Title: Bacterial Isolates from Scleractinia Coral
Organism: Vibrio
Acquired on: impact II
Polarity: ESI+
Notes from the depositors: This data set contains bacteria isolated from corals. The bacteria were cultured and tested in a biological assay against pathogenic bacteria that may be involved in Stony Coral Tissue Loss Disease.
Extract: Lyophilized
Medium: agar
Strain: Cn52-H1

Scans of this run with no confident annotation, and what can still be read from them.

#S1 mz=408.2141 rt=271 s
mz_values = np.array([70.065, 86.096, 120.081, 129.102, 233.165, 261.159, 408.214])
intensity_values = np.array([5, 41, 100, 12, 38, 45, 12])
ion = ["C4H8N+", "C5H12N+", "C8H10N+", "C6H13N2O+", "C14H21N2O+", "C15H21N2O2+", "precursor"]
Call: Ion C20H30N3O6+, likely [M+H]+ of C20H29N3O6; structure open. Likely class: Polypeptides.
Possible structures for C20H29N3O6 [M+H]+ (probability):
  Leu-Phe-Glu, CC(C)CC(N)C(=O)NC(Cc1ccccc1)C(=O)NC(CCC(=O)O)C(=O)O 0.28
  Ile-Phe-Glu, CCC(C)C(N)C(=O)NC(Cc1ccccc1)C(=O)NC(CCC(=O)O)C(=O)O 0.17
  something else 0.55

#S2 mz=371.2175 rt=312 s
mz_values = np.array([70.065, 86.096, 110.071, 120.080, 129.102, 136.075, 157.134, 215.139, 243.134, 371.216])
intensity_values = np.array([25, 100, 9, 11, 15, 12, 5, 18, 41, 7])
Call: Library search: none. Candidate ion formulas, none certain: C18H31N2O6+, score 0.33. Low-mass fragments fit 157.134 C8H17N2O+, 120.080 C8H10N+, 110.071 C5H8N3+, 86.096 C5H12N+, 70.065 C4H8N+.

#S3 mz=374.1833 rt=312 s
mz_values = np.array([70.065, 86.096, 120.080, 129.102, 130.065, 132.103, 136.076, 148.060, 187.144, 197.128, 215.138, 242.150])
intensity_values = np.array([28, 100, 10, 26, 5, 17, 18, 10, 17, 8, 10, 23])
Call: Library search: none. Candidate ion formulas, none certain: C18H24N5O4+, score 0.41. Low-mass fragments fit 148.060 C5H10NO4+, 136.076 C8H10NO+, 130.065 C9H8N+, 129.102 C6H13N2O+, 120.080 C8H10N+, 86.096 C5H12N+, 70.065 C4H8N+.

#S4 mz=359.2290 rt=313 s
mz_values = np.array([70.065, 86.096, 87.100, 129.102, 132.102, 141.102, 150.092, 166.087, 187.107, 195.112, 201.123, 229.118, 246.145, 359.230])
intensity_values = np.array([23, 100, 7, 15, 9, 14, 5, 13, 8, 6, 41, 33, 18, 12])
ion = ["C4H8N+", "C5H12N+", "", "C6H13N2O+", "C6H14NO2+", "C7H13N2O+", "C9H12NO+", "C9H12NO2+", "C8H15N2O3+", "C10H15N2O2+", "C9H17N2O3+", "C10H17N2O4+", "C10H20N3O4+", "precursor"]
Call: Tentatively Asn-Ile-Leu, CCC(C)C(NC(=O)C(N)CC(N)=O)C(=O)NC(CC(C)C)C(=O)O or a related isomer (C16H30N4O5, [M+H]+). Likely class: Polypeptides.

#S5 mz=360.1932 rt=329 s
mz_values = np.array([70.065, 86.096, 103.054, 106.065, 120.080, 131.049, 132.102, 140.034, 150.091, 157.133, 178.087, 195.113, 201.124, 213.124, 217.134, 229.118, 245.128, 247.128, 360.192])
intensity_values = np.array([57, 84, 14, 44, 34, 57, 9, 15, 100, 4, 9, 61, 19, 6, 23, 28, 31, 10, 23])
ion = ["C4H8N+", "C5H12N+", "C8H7+", "C7H8N+", "C8H10N+", "C9H7O+", "C6H14NO2+", "C6H6NO3+", "C9H12NO+", "", "C10H12NO2+", "C10H15N2O2+", "C9H17N2O3+", "C10H17N2O3+", "C13H17N2O+", "C10H17N2O4+", "C14H17N2O2+", "", "precursor"]
Call: Tentatively Pro-Phe-Pro, O=C(NC(Cc1ccccc1)C(=O)N1CCCC1C(=O)O)C1CCCN1 or a related isomer (C19H25N3O4, [M+H]+). This scan alone may not settle the call.
Possible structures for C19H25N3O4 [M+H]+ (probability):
  Pro-Phe-Pro, O=C(NC(Cc1ccccc1)C(=O)N1CCCC1C(=O)O)C1CCCN1 0.62
  Phe-Pro-Pro, NC(Cc1ccccc1)C(=O)N1CCCC1C(=O)N1CCCC1C(=O)O 0.04
  something else 0.34

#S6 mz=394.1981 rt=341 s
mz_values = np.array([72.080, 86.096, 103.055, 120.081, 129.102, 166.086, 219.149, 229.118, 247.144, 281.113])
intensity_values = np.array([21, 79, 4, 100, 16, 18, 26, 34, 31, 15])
ion = ["C4H10N+", "C5H12N+", "C8H7+", "C8H10N+", "C6H13N2O+", "C9H12NO2+", "C13H19N2O+", "C10H17N2O4+", "C14H19N2O2+", "C13H17N2O5+"]
Call: Ion C19H28N3O6+, likely [M+H]+ of C19H27N3O6; structure open.
Possible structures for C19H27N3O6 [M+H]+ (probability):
  Leu-Asp-Phe, CC(C)CC(N)C(=O)NC(CC(=O)O)C(=O)NC(Cc1ccccc1)C(=O)O 0.24
  Leu-Phe-Asp, CC(C)CC(N)C(=O)NC(Cc1ccccc1)C(=O)NC(CC(=O)O)C(=O)O 0.06
  Ile-Phe-Asp, CCC(C)C(N)C(=O)NC(Cc1ccccc1)C(=O)NC(CC(=O)O)C(=O)O 0.04
  something else 0.66

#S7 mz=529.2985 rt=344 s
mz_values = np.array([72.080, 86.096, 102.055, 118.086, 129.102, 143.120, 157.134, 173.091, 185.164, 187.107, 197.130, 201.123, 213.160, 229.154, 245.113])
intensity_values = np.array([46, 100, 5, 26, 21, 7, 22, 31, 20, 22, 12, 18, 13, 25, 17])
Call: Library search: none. Candidate ion formulas, none certain: C22H45N2O12+, score 0.26. Low-mass fragments fit 173.091 C7H13N2O3+, 157.134 C8H17N2O+, 129.102 C6H13N2O+, 118.086 C5H12NO2+, 102.055 C4H8NO2+, 86.096 C5H12N+, 72.080 C4H10N+.

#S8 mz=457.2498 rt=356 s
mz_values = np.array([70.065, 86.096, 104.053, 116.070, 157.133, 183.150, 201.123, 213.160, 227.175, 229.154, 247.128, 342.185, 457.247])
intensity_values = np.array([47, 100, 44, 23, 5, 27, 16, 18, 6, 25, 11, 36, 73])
ion = ["C4H8N+", "C5H12N+", "C4H10NS+", "C5H10NO2+", "C8H17N2O+", "C10H19N2O+", "C9H17N2O3+", "C11H21N2O2+", "C12H23N2O2+", "C11H21N2O3+", "C10H19N2O5+", "C16H28N3O3S+", "precursor"]
Call: Ion C21H37N4O5S+, likely [M+H]+ of C21H36N4O5S; structure open.

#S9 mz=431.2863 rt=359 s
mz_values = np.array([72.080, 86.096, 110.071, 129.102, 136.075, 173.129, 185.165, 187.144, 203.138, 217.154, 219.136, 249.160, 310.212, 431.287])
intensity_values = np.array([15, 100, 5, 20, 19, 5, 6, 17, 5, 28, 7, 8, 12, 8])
ion = ["C4H10N+", "C5H12N+", "C5H8N3+", "C6H13N2O+", "C8H10NO+", "C8H17N2O2+", "C10H21N2O+", "C9H19N2O2+", "C9H19N2O3+", "C10H21N2O3+", "", "", "C16H28N3O3+", "precursor"]
Call: Tentative composition C20H39N4O6+.

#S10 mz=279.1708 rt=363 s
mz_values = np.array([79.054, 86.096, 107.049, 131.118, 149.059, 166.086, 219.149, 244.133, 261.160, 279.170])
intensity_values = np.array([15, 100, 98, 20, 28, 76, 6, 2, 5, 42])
ion = ["C6H7+", "C5H12N+", "C7H7O+", "C6H15N2O+", "C9H9O2+", "C9H12NO2+", "C13H19N2O+ (C2H4O2 lost)", "", "C15H21N2O2+ (H2O lost)", "precursor"]
Call: Tentatively CC(C)CC(N)C(=O)NC(CC(=O)O)c1ccccc1 or a related isomer (C15H22N2O3, [M+H]+). Likely class: Carboxylic acids and derivatives.
Possible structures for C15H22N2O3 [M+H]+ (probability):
  CC(C)CC(N)C(=O)NC(CC(=O)O)c1ccccc1 0.65
  3-(2-aminohexanoylamino)-3-phenylpropanoic acid, CCCCC(N)C(=O)NC(CC(=O)O)c1ccccc1 0.03
  something else 0.32

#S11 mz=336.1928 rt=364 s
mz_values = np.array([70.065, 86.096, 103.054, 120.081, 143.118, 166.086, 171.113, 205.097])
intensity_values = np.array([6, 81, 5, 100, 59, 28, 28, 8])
ion = ["C4H8N+", "C5H12N+", "C8H7+", "C8H10N+", "C7H15N2O+", "C9H12NO2+", "C8H15N2O2+", "C11H13N2O2+"]
Call: Tentatively Gly-Leu-Phe, CC(C)CC(NC(=O)CN)C(=O)NC(Cc1ccccc1)C(=O)O or a related isomer (C17H25N3O4, [M+H]+).
Possible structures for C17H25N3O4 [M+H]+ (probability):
  Gly-Ile-Phe, CCC(C)C(NC(=O)CN)C(=O)NC(Cc1ccccc1)C(=O)O 0.22
  Gly-Leu-Phe, CC(C)CC(NC(=O)CN)C(=O)NC(Cc1ccccc1)C(=O)O 0.19
  something else 0.59

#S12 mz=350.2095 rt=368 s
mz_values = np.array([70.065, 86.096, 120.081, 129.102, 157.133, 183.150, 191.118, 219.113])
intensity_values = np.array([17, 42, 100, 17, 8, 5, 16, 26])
ion = ["C4H8N+", "C5H12N+", "C8H10N+", "C6H13N2O+", "C8H17N2O+", "C10H19N2O+", "C11H15N2O+", "C12H15N2O2+"]
Call: Tentatively Ala-Phe-Ile, CCC(C)C(NC(=O)C(Cc1ccccc1)NC(=O)C(C)N)C(=O)O or a related isomer (C18H27N3O4, [M+H]+).
Possible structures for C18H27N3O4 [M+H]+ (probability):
  Ala-Phe-Leu, CC(C)CC(NC(=O)C(Cc1ccccc1)NC(=O)C(C)N)C(=O)O 0.16
  Ala-Phe-Ile, CCC(C)C(NC(=O)C(Cc1ccccc1)NC(=O)C(C)N)C(=O)O 0.12
  something else 0.72

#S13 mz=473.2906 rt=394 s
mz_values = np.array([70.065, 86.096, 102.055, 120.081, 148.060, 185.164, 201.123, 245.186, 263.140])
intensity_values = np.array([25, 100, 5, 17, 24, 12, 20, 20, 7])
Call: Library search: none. No formula scored well. Low-mass fragments fit 148.060 C5H10NO4+, 120.081 C8H10N+, 102.055 C4H8NO2+, 86.096 C5H12N+, 70.065 C4H8N+.

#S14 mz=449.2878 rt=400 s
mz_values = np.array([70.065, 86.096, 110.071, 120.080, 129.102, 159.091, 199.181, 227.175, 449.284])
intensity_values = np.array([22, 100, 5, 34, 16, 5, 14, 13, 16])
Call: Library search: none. Candidate ion formulas, none certain: C21H41N2O8+, score 0.34. Low-mass fragments fit 159.091 C10H11N2+, 129.102 C6H13N2O+, 120.080 C8H10N+, 110.071 C5H8N3+, 86.096 C5H12N+, 70.065 C4H8N+.

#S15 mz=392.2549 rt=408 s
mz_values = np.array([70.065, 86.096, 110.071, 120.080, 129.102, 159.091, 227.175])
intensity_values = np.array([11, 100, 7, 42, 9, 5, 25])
ion = ["C4H8N+", "C5H12N+", "C5H8N3+", "C8H10N+", "C6H13N2O+", "C10H11N2+", "C12H23N2O2+"]
Call: Tentatively Leu-Phe-Ile, CCC(C)C(NC(=O)C(Cc1ccccc1)NC(=O)C(N)CC(C)C)C(=O)O or a related isomer (C21H33N3O4, [M+H]+).
Possible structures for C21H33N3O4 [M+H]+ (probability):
  Ile-Phe-Ile, CCC(C)C(N)C(=O)NC(Cc1ccccc1)C(=O)NC(C(=O)O)C(C)CC 0.09
  Leu-Phe-Ile, CCC(C)C(NC(=O)C(Cc1ccccc1)NC(=O)C(N)CC(C)C)C(=O)O 0.07
  Leu-Phe-Leu, CC(C)CC(N)C(=O)NC(Cc1ccccc1)C(=O)NC(CC(C)C)C(=O)O 0.05
  Ile-Phe-Leu, CCC(C)C(N)C(=O)NC(Cc1ccccc1)C(=O)NC(CC(C)C)C(=O)O 0.03
  something else 0.76

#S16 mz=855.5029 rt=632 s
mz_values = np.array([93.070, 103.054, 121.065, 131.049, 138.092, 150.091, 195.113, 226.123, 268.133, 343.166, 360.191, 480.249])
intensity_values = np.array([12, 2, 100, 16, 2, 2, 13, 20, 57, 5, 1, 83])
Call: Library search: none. No formula scored well. Low-mass fragments fit 121.065 C8H9O+, 93.070 C7H9+.

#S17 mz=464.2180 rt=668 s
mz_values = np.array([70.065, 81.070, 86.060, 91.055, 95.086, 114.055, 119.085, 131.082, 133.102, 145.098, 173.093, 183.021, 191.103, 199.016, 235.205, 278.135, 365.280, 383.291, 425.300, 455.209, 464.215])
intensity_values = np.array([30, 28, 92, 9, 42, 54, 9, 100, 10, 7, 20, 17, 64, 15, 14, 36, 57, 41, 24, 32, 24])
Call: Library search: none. No formula scored well. Low-mass fragments fit 133.102 C10H13+, 131.082 C5H11N2O2+, 119.085 C9H11+, 114.055 C5H8NO2+, 95.086 C7H11+, 91.055 C7H7+, 86.060 C4H8NO+, 81.070 C6H9+, 70.065 C4H8N+.

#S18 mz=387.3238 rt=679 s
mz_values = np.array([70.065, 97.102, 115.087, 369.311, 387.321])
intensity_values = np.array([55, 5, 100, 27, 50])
ion = ["C4H8N+", "", "C5H11N2O+", "C21H41N2O3+ (H2O lost)", "precursor"]
Call: Tentatively 3-hydroxyhexadecanoyl ornithine, CCCCCCCCCCCCCC(O)CC(=O)NC(CCCN)C(=O)O or a related isomer (C21H42N2O4, [M+H]+). Likely class: Carboxylic acids and derivatives.
Possible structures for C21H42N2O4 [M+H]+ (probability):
  3-hydroxyhexadecanoyl ornithine, CCCCCCCCCCCCCC(O)CC(=O)NC(CCCN)C(=O)O 0.55
  something else 0.45

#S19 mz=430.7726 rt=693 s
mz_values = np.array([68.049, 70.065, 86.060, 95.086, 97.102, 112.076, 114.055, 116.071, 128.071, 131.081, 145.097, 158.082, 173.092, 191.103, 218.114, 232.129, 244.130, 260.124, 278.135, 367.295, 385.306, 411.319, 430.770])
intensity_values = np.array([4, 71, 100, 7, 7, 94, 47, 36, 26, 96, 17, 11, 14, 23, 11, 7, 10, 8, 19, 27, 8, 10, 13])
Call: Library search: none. No formula scored well. Low-mass fragments fit 173.092 C7H13N2O3+, 145.097 C6H13N2O2+, 131.081 C5H11N2O2+, 128.071 C6H10NO2+, 116.071 C5H10NO2+, 114.055 C5H8NO2+, 112.076 C6H10NO+, 97.102 C7H13+, 95.086 C7H11+, 86.060 C4H8NO+, 70.065 C4H8N+.
